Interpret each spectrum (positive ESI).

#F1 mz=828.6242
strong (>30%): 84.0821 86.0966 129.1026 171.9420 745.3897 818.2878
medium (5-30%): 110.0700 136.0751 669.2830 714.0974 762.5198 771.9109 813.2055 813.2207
Formula: undetermined. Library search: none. The spectrum may be mixed. RT 9.4 min. CE 15.

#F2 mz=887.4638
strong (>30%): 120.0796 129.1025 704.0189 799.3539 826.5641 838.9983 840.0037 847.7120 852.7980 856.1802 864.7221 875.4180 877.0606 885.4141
Formula: undetermined. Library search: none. The spectrum may be mixed. RT 9.2 min. CE 15.

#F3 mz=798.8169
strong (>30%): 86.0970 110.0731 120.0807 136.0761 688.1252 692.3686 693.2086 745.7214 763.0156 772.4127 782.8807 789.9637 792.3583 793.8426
Formula: undetermined. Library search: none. The spectrum may be mixed. RT 8.5 min. CE 15.

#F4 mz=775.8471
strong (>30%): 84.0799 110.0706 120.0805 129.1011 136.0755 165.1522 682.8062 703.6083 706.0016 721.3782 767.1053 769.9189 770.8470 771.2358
Formula: undetermined. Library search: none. The spectrum may be mixed. RT 8.5 min. CE 15.

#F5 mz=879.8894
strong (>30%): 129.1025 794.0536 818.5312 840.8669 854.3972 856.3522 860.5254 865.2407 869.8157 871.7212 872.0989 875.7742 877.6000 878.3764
Formula: undetermined. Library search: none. The spectrum may be mixed. RT 8.5 min. CE 15.

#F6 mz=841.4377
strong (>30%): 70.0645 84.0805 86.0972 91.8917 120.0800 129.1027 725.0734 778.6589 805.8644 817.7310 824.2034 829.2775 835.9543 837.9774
Formula: undetermined. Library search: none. The spectrum may be mixed. RT 9.0 min. CE 15.

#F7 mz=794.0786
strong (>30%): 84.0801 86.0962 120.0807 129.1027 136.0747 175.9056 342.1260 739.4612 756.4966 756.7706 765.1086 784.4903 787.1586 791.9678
Formula: undetermined. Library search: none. The spectrum may be mixed. RT 8.9 min. CE 15.

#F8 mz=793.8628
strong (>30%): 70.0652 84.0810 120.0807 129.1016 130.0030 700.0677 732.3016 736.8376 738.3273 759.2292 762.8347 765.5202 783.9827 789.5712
Formula: undetermined. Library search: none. The spectrum may be mixed. RT 9.1 min. CE 15.

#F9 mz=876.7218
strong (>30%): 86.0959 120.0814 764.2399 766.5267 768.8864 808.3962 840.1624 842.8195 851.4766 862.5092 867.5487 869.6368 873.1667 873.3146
Formula: undetermined. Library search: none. The spectrum may be mixed. RT 8.8 min. CE 15.

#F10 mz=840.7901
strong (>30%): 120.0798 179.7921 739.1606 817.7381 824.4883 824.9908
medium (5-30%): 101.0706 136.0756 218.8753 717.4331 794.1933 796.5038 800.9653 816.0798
Formula: undetermined. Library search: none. The spectrum may be mixed. RT 9.7 min. CE 15.

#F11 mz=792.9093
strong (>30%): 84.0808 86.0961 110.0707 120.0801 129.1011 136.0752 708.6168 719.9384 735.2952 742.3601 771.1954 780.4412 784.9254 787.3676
Formula: undetermined. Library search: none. The spectrum may be mixed. RT 8.6 min. CE 15.

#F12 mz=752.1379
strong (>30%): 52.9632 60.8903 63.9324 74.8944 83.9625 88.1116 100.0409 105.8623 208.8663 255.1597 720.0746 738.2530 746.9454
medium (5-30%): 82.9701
Formula: undetermined. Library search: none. The spectrum may be mixed. RT 9.5 min. CE 15.

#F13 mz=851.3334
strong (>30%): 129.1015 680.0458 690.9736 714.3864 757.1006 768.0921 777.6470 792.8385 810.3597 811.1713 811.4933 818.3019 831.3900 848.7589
Formula: undetermined. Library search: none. The spectrum may be mixed. RT 9.4 min. CE 15.

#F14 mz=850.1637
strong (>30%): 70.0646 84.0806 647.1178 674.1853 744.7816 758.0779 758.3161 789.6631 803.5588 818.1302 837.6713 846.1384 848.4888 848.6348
Neutral losses: CH4O to 818.1302. Formula: undetermined. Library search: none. The spectrum may be mixed. RT 9.0 min. CE 15.

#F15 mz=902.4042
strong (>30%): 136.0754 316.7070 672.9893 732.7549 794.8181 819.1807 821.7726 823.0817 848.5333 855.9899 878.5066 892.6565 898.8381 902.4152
Formula: undetermined. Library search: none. The spectrum may be mixed. RT 8.9 min. CE 15.

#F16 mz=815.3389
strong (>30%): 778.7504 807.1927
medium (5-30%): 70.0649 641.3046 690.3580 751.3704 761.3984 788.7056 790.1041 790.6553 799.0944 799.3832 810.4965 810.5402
Formula: undetermined. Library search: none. The spectrum may be mixed. RT 9.5 min. CE 15.

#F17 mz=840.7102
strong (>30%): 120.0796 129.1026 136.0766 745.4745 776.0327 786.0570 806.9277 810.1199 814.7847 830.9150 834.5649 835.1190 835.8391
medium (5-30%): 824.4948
Formula: undetermined. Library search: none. The spectrum may be mixed. RT 9.3 min. CE 15.

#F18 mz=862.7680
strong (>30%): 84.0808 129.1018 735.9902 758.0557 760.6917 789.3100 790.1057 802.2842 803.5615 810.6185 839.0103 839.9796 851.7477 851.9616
Formula: undetermined. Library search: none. The spectrum may be mixed. RT 9.2 min. CE 15.

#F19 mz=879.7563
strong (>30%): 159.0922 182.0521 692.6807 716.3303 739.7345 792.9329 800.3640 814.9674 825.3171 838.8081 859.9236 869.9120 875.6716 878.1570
Formula: undetermined. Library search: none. The spectrum may be mixed. RT 9.3 min. CE 15.

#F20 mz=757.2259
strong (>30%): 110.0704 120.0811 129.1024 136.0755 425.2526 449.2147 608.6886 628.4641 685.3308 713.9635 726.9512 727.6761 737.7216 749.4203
Formula: undetermined. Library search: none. The spectrum may be mixed. RT 9.4 min. CE 15.

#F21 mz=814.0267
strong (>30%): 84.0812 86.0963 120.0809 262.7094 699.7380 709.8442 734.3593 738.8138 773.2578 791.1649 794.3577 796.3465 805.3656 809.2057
Formula: undetermined. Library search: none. The spectrum may be mixed. RT 8.7 min. CE 15.

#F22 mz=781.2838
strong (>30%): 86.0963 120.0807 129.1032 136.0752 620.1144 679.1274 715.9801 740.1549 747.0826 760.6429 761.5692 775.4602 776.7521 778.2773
Formula: undetermined. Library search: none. The spectrum may be mixed. RT 8.5 min. CE 15.

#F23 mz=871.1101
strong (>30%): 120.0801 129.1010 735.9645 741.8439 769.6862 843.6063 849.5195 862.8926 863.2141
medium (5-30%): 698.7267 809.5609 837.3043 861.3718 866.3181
Formula: undetermined. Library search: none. The spectrum may be mixed. RT 8.8 min. CE 15.

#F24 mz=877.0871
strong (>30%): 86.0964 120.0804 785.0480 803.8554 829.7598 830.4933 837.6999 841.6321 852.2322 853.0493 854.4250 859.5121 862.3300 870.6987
Formula: undetermined. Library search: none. The spectrum may be mixed. RT 9.5 min. CE 15.

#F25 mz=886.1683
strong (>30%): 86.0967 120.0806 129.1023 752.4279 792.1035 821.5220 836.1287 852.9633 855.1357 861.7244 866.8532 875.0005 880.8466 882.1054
Formula: undetermined. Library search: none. The spectrum may be mixed. RT 9.0 min. CE 15.

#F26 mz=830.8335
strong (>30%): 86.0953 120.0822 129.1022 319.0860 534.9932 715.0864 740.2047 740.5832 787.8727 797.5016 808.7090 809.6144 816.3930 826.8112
Formula: undetermined. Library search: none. The spectrum may be mixed. RT 9.8 min. CE 15.

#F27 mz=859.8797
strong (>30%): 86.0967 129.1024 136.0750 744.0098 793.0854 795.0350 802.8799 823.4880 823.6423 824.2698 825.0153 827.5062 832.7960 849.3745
Formula: undetermined. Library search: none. The spectrum may be mixed. RT 9.1 min. CE 15.

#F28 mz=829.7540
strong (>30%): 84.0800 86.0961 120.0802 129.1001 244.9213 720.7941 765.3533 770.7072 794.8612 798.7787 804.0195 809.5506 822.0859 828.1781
Formula: undetermined. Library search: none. The spectrum may be mixed. RT 8.8 min. CE 15.

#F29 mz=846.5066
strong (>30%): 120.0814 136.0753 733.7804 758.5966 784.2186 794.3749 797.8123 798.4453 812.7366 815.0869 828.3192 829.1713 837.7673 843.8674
Formula: undetermined. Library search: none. The spectrum may be mixed. RT 9.4 min. CE 15.

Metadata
Mass spectrometer: Waters SYNAPT G2-S
